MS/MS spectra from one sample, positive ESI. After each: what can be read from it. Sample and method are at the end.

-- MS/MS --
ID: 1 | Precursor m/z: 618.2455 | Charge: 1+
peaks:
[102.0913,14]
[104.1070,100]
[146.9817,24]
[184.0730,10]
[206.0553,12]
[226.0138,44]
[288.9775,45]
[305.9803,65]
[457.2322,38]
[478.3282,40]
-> By mass alone: 104.1070 C5H14NO+, 102.0913 C5H12NO+. Often a marker: 104.1070 (choline); isomers are possible. RT 17.8 min.

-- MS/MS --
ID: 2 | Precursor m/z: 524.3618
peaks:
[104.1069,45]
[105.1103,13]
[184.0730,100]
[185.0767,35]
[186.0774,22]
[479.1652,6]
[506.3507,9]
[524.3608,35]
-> Ion formula probably C26H53NO7P+. The selected precursor is its M+2 isotope peak. RT 18.6 min.

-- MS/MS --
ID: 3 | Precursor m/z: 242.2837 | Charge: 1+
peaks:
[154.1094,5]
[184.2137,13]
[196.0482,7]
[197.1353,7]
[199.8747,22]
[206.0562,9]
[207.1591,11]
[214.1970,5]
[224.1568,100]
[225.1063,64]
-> Ion formula probably C16H36N+. Some main peaks are unassigned, so the spectrum may be mixed. RT 18.4 min.

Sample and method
Species: Mus musculus
Mass spectrometer: LTQ Orbitrap Velos Pro
Method: lipidomics LC-MS/MS positive mode, LTQ Orbitrap Velos Pro
Material: lung
Time: 1 days
Data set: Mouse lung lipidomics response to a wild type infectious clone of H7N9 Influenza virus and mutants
Keywords: omics, lipidomics, H7N9
